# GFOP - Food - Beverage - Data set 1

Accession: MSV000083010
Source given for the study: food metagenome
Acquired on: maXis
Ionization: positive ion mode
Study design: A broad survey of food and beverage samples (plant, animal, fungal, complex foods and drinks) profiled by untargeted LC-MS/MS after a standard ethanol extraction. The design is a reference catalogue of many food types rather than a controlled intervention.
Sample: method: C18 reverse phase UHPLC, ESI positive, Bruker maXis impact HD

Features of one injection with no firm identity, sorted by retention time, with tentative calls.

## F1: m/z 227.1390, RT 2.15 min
above 70% of base peak: [212.0376; 227.1392 [precursor]]
30-70%: [86.0608 [C4H8NO+]; 158.0275; 170.0682 [C7H10N2O3+•]]
10-30%: [114.0548 [C5H8NO2+]; 114.0914 [C6H12NO+]; 125.0721; 136.1123 [C9H14N+]; 199.1440 [C10H19N2O2+]]
-> Composition C11H19N2O3+; not identified further. Likely class: Carboxylic acids and derivatives. A better scan would help confirm this. Estimated probability 0.98.

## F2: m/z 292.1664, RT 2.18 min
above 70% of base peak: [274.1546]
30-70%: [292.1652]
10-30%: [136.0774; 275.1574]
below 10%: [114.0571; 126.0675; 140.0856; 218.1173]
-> Tentative formulas, best first: C15H22N3O3+, score 0.51. The first would be C15H21N3O3 as [M+H]+.

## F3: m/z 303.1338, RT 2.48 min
above 70% of base peak: [195.0920 [C13H11N2+]]
10-30%: [196.0947; 285.1237 [C16H17N2O3+]]
below 10%: [206.0825; 207.0919 [C14H11N2+]; 208.0942; 224.0943; 225.0999; 286.1292; 303.1358 [precursor]]
-> Tentatively Aspergillspin B, OCC(O)C(O)CC(O)c1nccc2c1[nH]c1ccccc12 (C16H18N2O4, [M+H]+). Estimated probability 0.63.
Candidates for C16H18N2O4 [M+H]+, with the chance of each: Aspergillspin B, OCC(O)C(O)CC(O)c1nccc2c1[nH]c1ccccc12, p=63%; none of these, p=37%

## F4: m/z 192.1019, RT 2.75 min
above 70% of base peak: [192.1022 [precursor]]
30-70%: [150.0909 [C9H12NO+]]
10-30%: [122.0613; 134.0597 [C8H8NO+]; 181.0723]
below 10%: [107.0474; 108.0812 [C7H10N+]; 135.0434 [C8H7O2+]; 151.0929; 174.0905]
-> Composition C11H14NO2+; not identified further. Likely class: Pyridines and derivatives. A better scan would help confirm this. Estimated probability 0.98.

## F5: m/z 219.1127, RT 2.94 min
above 70% of base peak: [120.0812 [C8H10N+]]
10-30%: [103.0546 [C8H7+]; 128.0590; 146.0974 [C10H12N+]]
below 10%: [91.0555; 113.0325; 121.0830; 129.0692 [C10H9+]; 131.0009]
-> Best ion formula, uncertain: C12H15N2O2+. This spectrum alone may not be enough to confirm it. Estimated probability 0.68.
Candidates for C12H14N2O2 [M+H]+, with the chance of each: Cyclo(L-Phe-Ala), CC1NC(=O)C(Cc2ccccc2)NC1=O, p=16%; none of these, p=84%

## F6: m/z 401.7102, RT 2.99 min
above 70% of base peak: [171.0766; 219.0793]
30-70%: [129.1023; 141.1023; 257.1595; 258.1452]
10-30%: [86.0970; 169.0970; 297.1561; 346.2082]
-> Fragments with one fitting formula: 171.0766 C7H11N2O3+, 169.0970 C8H13N2O2+, 141.1023 C7H13N2O+, 129.1023 C6H13N2O+, 86.0970 C5H12N+.

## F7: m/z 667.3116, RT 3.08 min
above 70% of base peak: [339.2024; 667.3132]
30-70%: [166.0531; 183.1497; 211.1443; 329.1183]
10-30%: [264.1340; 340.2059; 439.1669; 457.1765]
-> Unknown.

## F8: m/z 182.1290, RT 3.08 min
above 70% of base peak: [124.0510 [C5H6N3O+]; 139.0732 [C6H9N3O+•]]
10-30%: [126.0680; 140.0786; 182.1293 [precursor]]
below 10%: [112.1120 [C7H14N+]; 114.1275 [C7H16N+]; 125.0543; 138.0664]
-> C9H16N3O+; most likely C9H15N3O as [M+H]+. No structure assigned. A better scan would help confirm this. Estimated probability 0.92.

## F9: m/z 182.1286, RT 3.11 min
above 70% of base peak: [124.0508 [C5H6N3O+]; 139.0733 [C6H9N3O+•]]
10-30%: [114.1275 [C7H16N+]; 126.0640; 182.1302 [precursor]]
below 10%: [112.1126 [C7H14N+]; 125.0560; 138.0654 [C6H8N3O+]; 140.0770]
-> C9H16N3O+; most likely C9H15N3O as [M+H]+. No structure assigned. A better scan would help confirm this. Estimated probability 0.90.

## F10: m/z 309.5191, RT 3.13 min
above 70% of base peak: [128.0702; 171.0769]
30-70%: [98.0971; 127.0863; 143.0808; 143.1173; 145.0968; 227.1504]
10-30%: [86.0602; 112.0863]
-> Fragments with one fitting formula: 98.0971 C6H12N+, 86.0602 C4H8NO+.

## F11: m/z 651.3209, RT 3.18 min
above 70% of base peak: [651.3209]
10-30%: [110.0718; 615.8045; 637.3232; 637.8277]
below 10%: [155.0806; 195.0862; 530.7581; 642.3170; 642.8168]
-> Unassigned.

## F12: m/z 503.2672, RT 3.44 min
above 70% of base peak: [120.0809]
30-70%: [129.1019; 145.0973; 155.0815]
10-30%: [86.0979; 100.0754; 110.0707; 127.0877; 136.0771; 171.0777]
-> Fragments with one fitting formula: 155.0815 C7H11N2O2+, 145.0973 C6H13N2O2+, 120.0809 C8H10N+, 110.0707 C5H8N3+, 100.0754 C5H10NO+.

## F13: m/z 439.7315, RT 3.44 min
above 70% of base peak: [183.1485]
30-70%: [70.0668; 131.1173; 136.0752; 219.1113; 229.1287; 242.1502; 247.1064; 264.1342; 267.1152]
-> Not annotated.

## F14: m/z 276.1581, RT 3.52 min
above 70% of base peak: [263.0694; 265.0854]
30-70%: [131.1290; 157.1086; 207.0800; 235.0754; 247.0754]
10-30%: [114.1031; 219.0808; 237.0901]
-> Fragments with one fitting formula: 157.1086 C6H13N4O+, 131.1290 C5H15N4+.

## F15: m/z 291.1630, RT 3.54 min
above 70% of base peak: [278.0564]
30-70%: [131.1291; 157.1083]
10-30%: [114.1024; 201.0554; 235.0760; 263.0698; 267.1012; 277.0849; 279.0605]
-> Fragments with one fitting formula: 131.1291 C5H15N4+, 114.1024 C5H12N3+.

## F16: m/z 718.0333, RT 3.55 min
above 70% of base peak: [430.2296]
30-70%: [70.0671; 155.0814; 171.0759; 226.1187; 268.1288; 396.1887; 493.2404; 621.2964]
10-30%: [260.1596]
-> Fragments with one fitting formula: 171.0759 C7H11N2O3+, 155.0814 C7H11N2O2+.

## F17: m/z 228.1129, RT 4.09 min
above 70% of base peak: [143.0723 [C10H9N+•]]
10-30%: [117.0697 [C9H9+]; 144.0768; 155.0509; 158.0956 [C11H12N+]; 228.1124 [precursor]]
below 10%: [91.0553; 115.0547 [C9H7+]; 157.0908; 212.0804]
-> Best ion formula, uncertain: C13H14N3O+. This spectrum alone may not be enough to confirm it. Estimated probability 0.83.

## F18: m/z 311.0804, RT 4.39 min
above 70% of base peak: [156.0765 [C6H10N3O2+ (piece *Nc1cc(OC)nc(OC)n1)]]
30-70%: [108.0445 [C6H6NO+]; 156.0110 [C6H6NO2S+ (piece *S(=O)(=O)c1ccc(N)cc1)]]
10-30%: [92.0497 [C6H6N+ (piece *c1ccc(N)cc1)]; 154.0612 [C6H8N3O2+ (piece *Nc1cc(OC)nc(OC)n1)]; 245.1023; 311.0801 [precursor]]
below 10%: [155.0682; 173.0577; 218.0224 [C6H8N3O4S+ (piece *S(=O)(=O)Nc1cc(OC)nc(OC)n1)]]
-> [M+H]+ of C12H14N4O4S, probably Sulfadimethoxine, COc1cc(NS(=O)(=O)c2ccc(N)cc2)nc(OC)n1. Likely class: Benzene and substituted derivatives. Estimated probability 0.79.
Candidates for C12H14N4O4S [M+H]+, with the chance of each: Sulfadimethoxine, COc1cc(NS(=O)(=O)c2ccc(N)cc2)nc(OC)n1, p=79%; sulphamoprine, COc1cc(OC)nc(NS(=O)(=O)c2ccc(N)cc2)n1, p=9%; Sulfadoxine, COc1ncnc(NS(=O)(=O)c2ccc(N)cc2)c1OC, p=5%; none of these, p=7%

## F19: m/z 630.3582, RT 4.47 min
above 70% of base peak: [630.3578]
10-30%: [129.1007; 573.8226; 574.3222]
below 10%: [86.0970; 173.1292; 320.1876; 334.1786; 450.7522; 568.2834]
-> Fragments with one fitting formula: 86.0970 C5H12N+.

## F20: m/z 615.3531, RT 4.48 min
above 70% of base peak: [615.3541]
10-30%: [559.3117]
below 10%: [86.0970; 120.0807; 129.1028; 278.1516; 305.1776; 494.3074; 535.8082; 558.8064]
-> Fragments with one fitting formula: 129.1028 C6H13N2O+, 120.0807 C8H10N+, 86.0970 C5H12N+.

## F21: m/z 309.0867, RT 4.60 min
above 70% of base peak: [263.0815 [C16H11N2O2+]]
10-30%: [206.0827; 264.0838]
below 10%: [180.0811; 205.0746; 207.0902; 217.0735; 234.0815; 235.0858 [C15H11N2O+]; 281.0924 [C16H13N2O3+]]
-> [M+H]+ of C17H12N2O4, probably Flazin, O=C(O)c1cc2c([nH]c3ccccc32)c(-c2ccc(CO)o2)n1. Likely class: Harmala alkaloids. Estimated probability 0.81.
Candidates for C17H12N2O4 [M+H]+, with the chance of each: Flazin, O=C(O)c1cc2c([nH]c3ccccc32)c(-c2ccc(CO)o2)n1, p=81%; none of these, p=19%

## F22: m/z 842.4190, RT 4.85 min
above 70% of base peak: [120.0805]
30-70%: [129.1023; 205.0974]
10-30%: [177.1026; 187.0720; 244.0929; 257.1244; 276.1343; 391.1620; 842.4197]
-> Fragments with one fitting formula: 129.1023 C6H13N2O+, 120.0805 C8H10N+.

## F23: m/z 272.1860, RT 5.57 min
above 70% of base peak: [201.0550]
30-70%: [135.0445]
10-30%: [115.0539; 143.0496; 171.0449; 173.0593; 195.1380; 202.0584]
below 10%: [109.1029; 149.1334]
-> Composition C14H26NO4+; not identified further. A better scan would help confirm this. Some main peaks are unassigned, so the spectrum may be mixed.

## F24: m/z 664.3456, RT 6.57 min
above 70% of base peak: [361.2737 [C23H37O3+]]
10-30%: [188.0919 [C8H14NO4+]; 220.0370 [C7H11NO5P+]; 362.2768]
below 10%: [119.0854 [C9H11+]; 129.0553; 203.1808; 268.0580 [C8H15NO7P+]; 269.2261 [C20H29+]; 286.0674]
-> C31H55NO12P+; most likely C31H54NO12P as [M+H]+. No structure assigned. Estimated probability 0.80.
Candidates for C31H54NO12P [M+H]+, with the chance of each: CCCCCC=CCC=CCC=CCC=CCCCC(=O)OC(CO)COP(=O)(O)OCCNCC1(O)OCC(O)C(O)C1O (in silico), p=15%; CCCCCC=CCC=CCC=CCC=CCCCC(=O)OCC(O)COP(=O)(O)OCCNCC1(O)OCC(O)C(O)C1O (in silico), p=5%; none of these, p=80%

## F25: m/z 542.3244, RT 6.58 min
above 70% of base peak: [184.0731 [C5H15NO4P+]]
30-70%: [104.1071 [C5H14NO+]; 481.2318]
10-30%: [361.2773 [C26H35N+•]; 482.2368; 542.3268 [precursor]]
below 10%: [124.9974; 146.9802; 185.0762; 540.3062]
-> Probably LPC 20:5, C28H48NO7P, as [M+H]+. Estimated probability 0.78.

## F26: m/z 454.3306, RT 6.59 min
above 70% of base peak: [104.1081; 184.0738 [C5H15NO4P+]; 311.2574 [C19H35O3+]]
30-70%: [124.9999 [C2H6O4P+]; 454.3278 [precursor]]
10-30%: [86.0967 [C5H12N+]; 280.2636; 312.2625]
below 10%: [98.9820; 140.0700 [C7H10NO2+]]
-> Probably LPC O-14:0, C22H48NO6P, as [M+H]+. Estimated probability 0.73.

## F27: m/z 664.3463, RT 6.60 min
above 70% of base peak: [361.2736 [C23H37O3+]]
10-30%: [188.0920 [C8H14NO4+]; 220.0370 [C7H11NO5P+]; 286.9905; 362.2774; 485.2046]
below 10%: [119.0848 [C9H11+]; 203.1792 [C15H23+]; 269.2250; 622.0278]
-> C31H55NO12P+; most likely C31H54NO12P as [M+H]+. No structure assigned. Estimated probability 0.87.
Candidates for C31H54NO12P [M+H]+, with the chance of each: CCCCCC=CCC=CCC=CCC=CCCCC(=O)OC(CO)COP(=O)(O)OCCNCC1(O)OCC(O)C(O)C1O (in silico), p=15%; CCCCCC=CCC=CCC=CCC=CCCCC(=O)OCC(O)COP(=O)(O)OCCNCC1(O)OCC(O)C(O)C1O (in silico), p=6%; none of these, p=79%

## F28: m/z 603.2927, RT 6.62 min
above 70% of base peak: [155.0102 [C3H8O5P+]]
30-70%: [269.2255; 287.2359]
10-30%: [98.9855; 119.0848 [C9H11+]; 147.1164 [C11H15+]; 171.1174 [C13H15+]; 189.1659; 203.1792 [C15H23+]; 361.2740 [C23H37O3+]]
-> Best ion formula, uncertain: C29H48O11P+. Estimated probability 0.69.

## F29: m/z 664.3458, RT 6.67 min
above 70% of base peak: [188.0917 [C8H14NO4+]; 361.2733 [C23H37O3+]]
30-70%: [362.2772; 580.3026 [C30H47NO8P+]]
10-30%: [140.0710 [C7H10NO2+]; 152.0706 [C8H10NO2+]; 206.1019 [C8H16NO5+]; 294.0739 [C10H17NO7P+]; 562.2924 [C30H45NO7P+]; 581.3057]
-> C31H55NO12P+; most likely C31H54NO12P as [M+H]+. No structure assigned. Estimated probability 0.81.
Candidates for C31H54NO12P [M+H]+, with the chance of each: CCCCCC=CCC=CCC=CCC=CCCCC(=O)OC(CO)COP(=O)(O)OCCNCC1(O)OCC(O)C(O)C1O (in silico), p=13%; CCCCCC=CCC=CCC=CCC=CCCCC(=O)OCC(O)COP(=O)(O)OCCNCC1(O)OCC(O)C(O)C1O (in silico), p=6%; none of these, p=81%

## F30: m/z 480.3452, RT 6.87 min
above 70% of base peak: [308.2947 [C20H38NO+]]
30-70%: [104.1076 [C5H14NO+]; 184.0731 [C5H15NO4P+]; 480.3456 [precursor]]
10-30%: [124.9987; 309.2953; 337.2740 [C21H37O3+]]
below 10%: [86.0973 [C5H12N+]; 306.2762; 338.2762]
-> C24H51NO6P+; most likely C24H50NO6P as [M+H]+. No structure assigned. Likely class: Glycerophospholipids. Estimated probability 0.90.
